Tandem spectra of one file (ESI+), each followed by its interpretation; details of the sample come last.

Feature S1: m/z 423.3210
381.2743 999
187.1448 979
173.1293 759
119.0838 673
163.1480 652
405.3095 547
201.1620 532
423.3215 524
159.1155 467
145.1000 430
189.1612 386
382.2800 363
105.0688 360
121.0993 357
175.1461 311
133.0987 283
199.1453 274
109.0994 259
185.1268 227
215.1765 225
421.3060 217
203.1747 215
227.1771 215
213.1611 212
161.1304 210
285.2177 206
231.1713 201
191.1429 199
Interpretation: Best ion formula, uncertain: C29H43O2+. Another ion of the same compound would help confirm this. RT 6.0 min.
Fragment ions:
105.0688: C8H9+
109.0994: C8H13+
119.0838: C9H11+
121.0993: C9H13+
133.0987: C10H13+
145.1000: C11H13+
159.1155: C12H15+
161.1304: C12H17+
163.1480: C12H19+
175.1461: C13H19+
189.1612: C14H21+
191.1429: C13H19O+
199.1453: C15H19+
201.1620: C15H21+
213.1611: C16H21+
215.1765: C16H23+
227.1771: C17H23+ (C12H20O2 lost)
231.1713: C16H23O+ (C13H20O lost)
285.2177: C20H29O+ (C9H14O lost)
381.2743: C26H37O2+ (C3H6 lost)
405.3095: C29H41O+ (H2O lost)
423.3215: C29H43O2+ precursor

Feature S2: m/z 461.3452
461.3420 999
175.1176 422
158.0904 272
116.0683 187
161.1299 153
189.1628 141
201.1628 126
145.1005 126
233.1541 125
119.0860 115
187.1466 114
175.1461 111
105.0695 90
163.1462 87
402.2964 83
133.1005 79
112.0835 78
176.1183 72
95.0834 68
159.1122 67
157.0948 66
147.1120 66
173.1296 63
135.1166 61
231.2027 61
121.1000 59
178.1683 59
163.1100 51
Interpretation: Tentatively the lipid FA 20:4 amide of arginine (C26H44N4O3, [M+H]+). RT 6.1 min.
Fragment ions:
95.0834: C7H11+
105.0695: C8H9+
119.0860: C9H11+
121.1000: C9H13+
133.1005: C10H13+
135.1166: C10H15+
145.1005: C11H13+
147.1120: C6H15N2O2+
157.0948: C7H13N2O2+
158.0904: C6H12N3O2+
159.1122: C7H15N2O2+
161.1299: C12H17+
163.1100: C11H15O+
163.1462: C12H19+
173.1296: C8H17N2O2+
175.1176: C6H15N4O2+
175.1461: C13H19+
187.1466: C14H19+
189.1628: C14H21+
201.1628: C15H21+
233.1541: C15H21O2+
402.2964: C25H40NO3+ (CH5N3 lost)
461.3420: C26H45N4O3+ precursor

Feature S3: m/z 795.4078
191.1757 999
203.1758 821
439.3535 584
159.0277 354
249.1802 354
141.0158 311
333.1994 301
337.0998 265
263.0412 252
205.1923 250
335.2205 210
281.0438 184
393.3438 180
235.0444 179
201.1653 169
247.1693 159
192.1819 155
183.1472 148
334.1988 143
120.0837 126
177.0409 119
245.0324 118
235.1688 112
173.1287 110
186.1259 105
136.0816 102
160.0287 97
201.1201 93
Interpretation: Best ion formula, uncertain: C41H63O15+. Some main peaks are unassigned, so the spectrum may be mixed. RT 6.1 min.

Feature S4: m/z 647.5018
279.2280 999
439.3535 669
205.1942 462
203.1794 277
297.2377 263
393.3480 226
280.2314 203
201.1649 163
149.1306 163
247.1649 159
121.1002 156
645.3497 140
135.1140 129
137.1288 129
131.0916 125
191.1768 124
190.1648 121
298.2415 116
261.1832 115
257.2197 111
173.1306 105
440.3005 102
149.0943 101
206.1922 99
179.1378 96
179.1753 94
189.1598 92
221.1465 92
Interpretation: Best ion formula, uncertain: C36H71O9+. A better scan would help confirm this. RT 6.1 min.
Possible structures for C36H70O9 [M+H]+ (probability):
O=C(O)CCCCCCCC(O)C(O)CCCCCCCCOC(=O)CCCCCCCC(O)C(O)CCCCCCCCO (0.11)
1-(O-glucopyranosyl)-27-keto-(1,3R,29R)-triacontanetriol, CC(O)CC(=O)CCCCCCCCCCCCCCCCCCCCCCCC(O)CCOC1OC(CO)C(O)C(O)C1O (0.05)
something else (0.84)
Fragment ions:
121.1002: C9H13+
149.0943: C10H13O+
149.1306: C11H17+
173.1306: C13H17+
191.1768: C14H23+
201.1649: C15H21+
203.1794: C15H23+
205.1942: C15H25+
261.1832: C17H25O2+
279.2280: C18H31O2+
297.2377: C18H33O3+

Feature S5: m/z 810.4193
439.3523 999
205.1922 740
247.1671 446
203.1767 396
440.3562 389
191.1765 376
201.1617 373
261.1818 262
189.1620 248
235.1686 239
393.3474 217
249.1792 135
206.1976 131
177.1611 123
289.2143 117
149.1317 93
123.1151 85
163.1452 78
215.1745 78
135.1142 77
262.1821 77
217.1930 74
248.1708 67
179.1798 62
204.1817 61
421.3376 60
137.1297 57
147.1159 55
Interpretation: Best ion formula, uncertain: C41H64NO15+. RT 6.2 min.
Possible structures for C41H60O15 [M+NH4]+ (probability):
Betavulgaroside II, CC1(C)CCC2(C(=O)O)CCC3(C)C(=CCC4C5(C)CCC(OC6OC(C(=O)O)C7OC(O)(C(=O)O)C(OCC(=O)O)OC7C6O)C(C)(C)C5CCC43C)C2C1 (0.19)
CC1(C)CCC2(C(=O)OC3OC(C(=O)O)C(O)C(O)C3O)CCC3(C)C(=CCC4C5(C)CCC(OC6OC(C(=O)O)C(=O)OC6O)C(C)(C)C5CCC43C)C2C1 (in silico) (0.03)
something else (0.78)
Fragment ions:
123.1151: C9H15+
147.1159: C11H15+
149.1317: C11H17+
177.1611: C13H21+
179.1798: C13H23+
189.1620: C14H21+
191.1765: C14H23+
201.1617: C15H21+
203.1767: C15H23+
205.1922: C15H25+
217.1930: C16H25+
235.1686: C15H23O2+
247.1671: C16H23O2+
261.1818: C17H25O2+
262.1821: C16H24NO2+
289.2143: C19H29O2+
393.3474: C29H45+
439.3523: C30H47O2+

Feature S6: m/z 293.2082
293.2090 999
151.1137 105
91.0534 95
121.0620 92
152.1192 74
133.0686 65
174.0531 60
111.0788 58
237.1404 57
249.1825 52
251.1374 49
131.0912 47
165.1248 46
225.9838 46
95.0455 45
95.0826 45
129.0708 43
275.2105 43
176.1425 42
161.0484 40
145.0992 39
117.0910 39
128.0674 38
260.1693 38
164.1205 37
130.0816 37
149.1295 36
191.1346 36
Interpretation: Composition C18H29O3+; not identified further. A better scan would help confirm this. RT 6.2 min.

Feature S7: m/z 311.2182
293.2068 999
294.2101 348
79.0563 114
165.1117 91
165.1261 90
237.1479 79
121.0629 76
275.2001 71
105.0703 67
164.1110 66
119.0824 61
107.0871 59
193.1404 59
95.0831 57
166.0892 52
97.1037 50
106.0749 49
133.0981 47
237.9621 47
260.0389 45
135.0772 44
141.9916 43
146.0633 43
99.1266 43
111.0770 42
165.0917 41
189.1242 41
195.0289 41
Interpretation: Ion C18H31O4+, likely [M+H]+ of C18H30O4; structure open. RT 6.3 min.
Fragment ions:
105.0703: C8H9+
121.0629: C8H9O+ (C10H22O3 lost)
165.0917: C10H13O2+ (C8H18O2 lost)
165.1117: C7H17O4+ (C11H14 lost)
165.1261: C11H17O+ (C7H14O3 lost)
193.1404: C9H21O4+ (C9H10 lost)
237.1479: C14H21O3+ (C4H10O lost)
275.2001: C18H27O2+ (2 H2O lost)
293.2068: C18H29O3+ (H2O lost)

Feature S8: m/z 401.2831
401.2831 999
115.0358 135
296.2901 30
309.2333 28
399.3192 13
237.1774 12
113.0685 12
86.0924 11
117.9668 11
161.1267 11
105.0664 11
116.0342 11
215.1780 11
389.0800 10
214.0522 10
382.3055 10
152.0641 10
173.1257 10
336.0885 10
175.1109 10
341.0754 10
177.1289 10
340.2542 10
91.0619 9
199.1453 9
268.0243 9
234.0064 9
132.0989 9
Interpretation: Composition C29H37O+; not identified further. Possibly formed in the source. RT 6.3 min.

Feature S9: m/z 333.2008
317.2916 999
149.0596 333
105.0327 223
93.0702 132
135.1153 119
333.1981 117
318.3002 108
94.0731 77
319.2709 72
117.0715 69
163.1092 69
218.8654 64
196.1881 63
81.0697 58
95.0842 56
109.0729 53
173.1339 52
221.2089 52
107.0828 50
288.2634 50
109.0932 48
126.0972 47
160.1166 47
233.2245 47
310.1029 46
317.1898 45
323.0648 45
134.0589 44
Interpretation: Composition C18H30NaO4+; not identified further. Another ion of the same compound would help confirm this. Some main peaks are unassigned, so the spectrum may be mixed. RT 6.3 min.

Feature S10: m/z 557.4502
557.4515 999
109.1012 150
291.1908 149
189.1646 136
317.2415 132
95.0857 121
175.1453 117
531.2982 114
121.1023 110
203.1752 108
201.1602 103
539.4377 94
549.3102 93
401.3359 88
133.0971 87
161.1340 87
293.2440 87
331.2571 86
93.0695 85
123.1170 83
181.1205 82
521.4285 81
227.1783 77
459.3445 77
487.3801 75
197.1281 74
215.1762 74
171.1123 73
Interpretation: Best ion formula, uncertain: C36H61O4+. A better scan would help confirm this. RT 6.4 min.
Fragment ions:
93.0695: C7H9+
95.0857: C7H11+
109.1012: C8H13+
121.1023: C9H13+
123.1170: C9H15+
175.1453: C13H19+
181.1205: C11H17O2+
189.1646: C14H21+
215.1762: C16H23+
227.1783: C17H23+
291.1908: C18H27O3+
293.2440: C19H33O2+
401.3359: C27H45O2+ (C9H16O2 lost)
459.3445: C29H47O4+ (C7H14 lost)
487.3801: C31H51O4+ (C5H10 lost)
521.4285: C36H57O2+ (2 H2O lost)
539.4377: C36H59O3+ (H2O lost)
557.4515: C36H61O4+ precursor

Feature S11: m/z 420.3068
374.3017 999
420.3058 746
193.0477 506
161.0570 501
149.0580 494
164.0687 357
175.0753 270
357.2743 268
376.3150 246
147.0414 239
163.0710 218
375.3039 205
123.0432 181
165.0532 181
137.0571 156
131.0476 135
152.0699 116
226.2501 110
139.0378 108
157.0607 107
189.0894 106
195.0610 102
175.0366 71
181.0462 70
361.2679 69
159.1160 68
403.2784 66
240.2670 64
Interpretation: Ion C25H42NO4+, likely [M+H]+ of C25H41NO4; structure open. A better scan would help confirm this. RT 6.4 min.
Possible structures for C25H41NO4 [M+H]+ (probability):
CCCCCCCCCCCCCCCC1NC(C(=O)O)Cc2cc(O)c(O)cc21 (in silico) (0.14)
something else (0.86)
Fragment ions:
123.0432: C7H7O2+
131.0476: C9H7O+
139.0378: C7H7O3+
149.0580: C9H9O2+
152.0699: C8H10NO2+
159.1160: C12H15+
164.0687: C9H10NO2+
165.0532: C9H9O3+
175.0366: C10H7O3+
175.0753: C11H11O2+
189.0894: C12H13O2+
193.0477: C10H9O4+
226.2501: C15H32N+ (C10H10O4 lost)
240.2670: C16H34N+ (C9H8O4 lost)
357.2743: C24H37O2+ (CH5NO2 lost)
361.2679: C23H37O3+ (C2H5NO lost)
374.3017: C24H40NO2+ (CH2O2 lost)
376.3150: C24H42NO2+ (CO2 lost)
403.2784: C25H39O4+ (NH3 lost)
420.3058: C25H42NO4+ precursor

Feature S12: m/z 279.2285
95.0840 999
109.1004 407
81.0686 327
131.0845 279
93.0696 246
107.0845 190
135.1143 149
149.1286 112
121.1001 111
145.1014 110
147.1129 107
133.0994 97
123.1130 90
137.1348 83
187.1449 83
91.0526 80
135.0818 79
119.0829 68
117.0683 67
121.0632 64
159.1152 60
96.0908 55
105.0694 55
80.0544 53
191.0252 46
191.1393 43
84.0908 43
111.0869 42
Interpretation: Probably FA 18:3, C18H30O2, as [M+H]+. RT 6.5 min.
Fragment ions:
81.0686: C6H9+ (C12H22O2 lost)
91.0526: C7H7+ (C11H24O2 lost)
93.0696: C7H9+ (C11H22O2 lost)
95.0840: C7H11+ (C11H20O2 lost)
105.0694: C8H9+ (C10H22O2 lost)
107.0845: C8H11+ (C10H20O2 lost)
109.1004: C8H13+ (C10H18O2 lost)
117.0683: C9H9+ (C9H22O2 lost)
121.0632: C8H9O+ (C10H22O lost)
121.1001: C9H13+ (C9H18O2 lost)
131.0845: C10H11+ (C8H20O2 lost)
133.0994: C10H13+ (C8H18O2 lost)
135.1143: C10H15+ (C8H16O2 lost)
145.1014: C11H13+ (C7H18O2 lost)

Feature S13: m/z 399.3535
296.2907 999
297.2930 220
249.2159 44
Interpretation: Ion C23H47N2O3+, likely [M+H]+ of C23H46N2O3; structure open. RT 6.5 min.
Possible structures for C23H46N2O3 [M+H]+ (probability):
pendecamaine, CCCCCCCCCCCCCCCC(=O)NCCC[N+](C)(C)CC(=O)[O-] (0.49)
something else (0.51)
Fragment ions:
249.2159: C12H29N2O3+ (C11H18 lost)
296.2907: C19H38NO+ (C4H9NO2 lost)

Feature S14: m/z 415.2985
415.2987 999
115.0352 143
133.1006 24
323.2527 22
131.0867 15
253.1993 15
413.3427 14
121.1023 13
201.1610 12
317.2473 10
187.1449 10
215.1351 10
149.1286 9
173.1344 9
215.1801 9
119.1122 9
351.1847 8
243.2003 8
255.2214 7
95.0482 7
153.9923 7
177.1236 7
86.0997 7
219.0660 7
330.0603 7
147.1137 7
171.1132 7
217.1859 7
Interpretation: Ion C21H44NaO6+, likely [M+Na]+ of C21H44O6; structure open. A better scan would help confirm this. RT 6.6 min.
Fragment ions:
115.0352: C3H8NaO3+
121.1023: C9H13+
131.0867: C10H11+
133.1006: C10H13+
215.1801: C16H23+
323.2527: C18H36NaO3+ (C3H8O3 lost)
415.2987: C21H44NaO6+ precursor

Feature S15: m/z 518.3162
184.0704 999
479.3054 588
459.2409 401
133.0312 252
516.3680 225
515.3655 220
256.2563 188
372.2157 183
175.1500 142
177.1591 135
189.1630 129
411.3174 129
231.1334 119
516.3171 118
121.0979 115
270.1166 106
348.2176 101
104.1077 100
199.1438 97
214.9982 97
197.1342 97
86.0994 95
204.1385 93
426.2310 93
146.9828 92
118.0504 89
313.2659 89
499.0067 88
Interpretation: Composition C24H50NNaO7P+; not identified further. Likely class: Glycerophospholipids. A better scan would help confirm this. RT 6.6 min.
Fragment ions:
104.1077: C5H14NO+
118.0504: C4H8NO3+
189.1630: C14H21+
204.1385: C13H18NO+
372.2157: C15H35NO7P+ (C9H15Na lost)
411.3174: C21H48O5P+ (C3H2NNaO2 lost)
459.2409: C21H41NaO7P+ (C3H9N lost)

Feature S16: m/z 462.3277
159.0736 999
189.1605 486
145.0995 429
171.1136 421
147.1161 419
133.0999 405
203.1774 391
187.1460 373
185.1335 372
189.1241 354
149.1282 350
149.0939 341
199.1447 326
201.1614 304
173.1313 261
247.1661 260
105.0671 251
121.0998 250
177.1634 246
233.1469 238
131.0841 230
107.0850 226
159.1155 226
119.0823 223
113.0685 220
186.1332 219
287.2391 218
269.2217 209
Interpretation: Tentatively the lipid FA 20:4 amide of citrulline (C26H43N3O4, [M+H]+). RT 6.6 min.
Fragment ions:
105.0671: C3H9N2O2+
107.0850: C8H11+
113.0685: C5H9N2O+
119.0823: C4H11N2O2+
121.0998: C9H13+
131.0841: C10H11+
133.0999: C10H13+
145.0995: C11H13+
147.1161: C11H15+
149.1282: C6H17N2O2+
159.1155: C12H15+
171.1136: C8H15N2O2+
173.1313: C13H17+
177.1634: C13H21+
185.1335: C14H17+
187.1460: C14H19+
189.1241: C8H17N2O3+
189.1605: C9H21N2O2+
199.1447: C10H19N2O2+
201.1614: C15H21+
203.1774: C15H23+
233.1469: C10H21N2O4+
269.2217: C15H29N2O2+ (C11H15NO2 lost)

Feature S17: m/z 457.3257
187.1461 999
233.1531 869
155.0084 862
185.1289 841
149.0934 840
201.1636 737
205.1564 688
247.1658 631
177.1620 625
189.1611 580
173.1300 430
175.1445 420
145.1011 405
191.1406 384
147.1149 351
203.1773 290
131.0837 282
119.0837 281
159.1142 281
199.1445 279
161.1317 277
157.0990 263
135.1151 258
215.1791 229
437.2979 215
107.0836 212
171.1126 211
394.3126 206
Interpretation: Ion C29H45O4+, likely [M+H]+ of C29H44O4; structure open. RT 6.7 min.
Possible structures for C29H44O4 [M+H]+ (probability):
30-Norhederagenin, C=C1CCC2(C(=O)O)CCC3(C)C(=CCC4C5(C)CCC(O)C(C)(CO)C5CCC43C)C2C1 (0.13)
CC1CCCC2(C(=O)O)CCC3(C)C(=CCC4C5(C)CC(O)C(=O)C(C)(C)C5CCC43C)C12 (0.04)
something else (0.83)
Fragment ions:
107.0836: C8H11+
119.0837: C9H11+
131.0837: C10H11+
135.1151: C10H15+
145.1011: C11H13+
147.1149: C11H15+
157.0990: C12H13+
159.1142: C12H15+
161.1317: C12H17+
173.1300: C13H17+
177.1620: C13H21+
187.1461: C14H19+
189.1611: C14H21+
191.1406: C13H19O+
201.1636: C15H21+
203.1773: C15H23+
205.1564: C14H21O+
215.1791: C16H23+
233.1531: C15H21O2+
247.1658: C16H23O2+

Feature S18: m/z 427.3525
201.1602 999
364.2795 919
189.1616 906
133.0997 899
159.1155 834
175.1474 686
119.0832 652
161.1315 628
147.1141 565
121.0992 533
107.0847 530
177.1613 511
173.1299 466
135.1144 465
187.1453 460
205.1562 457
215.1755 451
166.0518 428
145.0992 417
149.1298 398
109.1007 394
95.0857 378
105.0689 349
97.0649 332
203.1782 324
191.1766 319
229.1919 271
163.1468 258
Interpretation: Composition C29H47O2+; not identified further. RT 6.7 min.
Fragment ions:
95.0857: C7H11+
97.0649: C6H9O+
105.0689: C8H9+
107.0847: C8H11+
109.1007: C8H13+
119.0832: C9H11+
121.0992: C9H13+
133.0997: C10H13+
135.1144: C10H15+
145.0992: C11H13+
159.1155: C12H15+
161.1315: C12H17+
163.1468: C12H19+
173.1299: C13H17+
175.1474: C13H19+
177.1613: C13H21+
187.1453: C14H19+
189.1616: C14H21+
191.1766: C14H23+
203.1782: C15H23+
205.1562: C14H21O+
229.1919: C17H25+ (C12H22O2 lost)

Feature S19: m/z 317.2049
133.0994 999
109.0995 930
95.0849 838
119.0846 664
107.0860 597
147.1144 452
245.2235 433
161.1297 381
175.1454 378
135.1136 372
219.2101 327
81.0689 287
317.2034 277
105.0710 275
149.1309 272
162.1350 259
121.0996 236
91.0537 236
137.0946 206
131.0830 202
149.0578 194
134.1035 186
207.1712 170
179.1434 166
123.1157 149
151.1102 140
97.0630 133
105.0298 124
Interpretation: Best ion formula, uncertain: C18H30NaO3+. Another ion of the same compound would help confirm this. RT 6.7 min.
Fragment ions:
91.0537: C7H7+
95.0849: C7H11+
105.0298: C5H6NaO+
105.0710: C8H9+
107.0860: C8H11+
119.0846: C9H11+ (C9H19NaO3 lost)
179.1434: C12H19O+ (C6H11NaO2 lost)
219.2101: C16H27+ (C2H3NaO3 lost)

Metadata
Species: Mus musculus
Instrument: impact
Sample: material: caecum tissue; method: C18 RP-UHPLC, Bruker Maxis Impact, positive ESI; extract: methanol-water (1:1); health: healthy
Title: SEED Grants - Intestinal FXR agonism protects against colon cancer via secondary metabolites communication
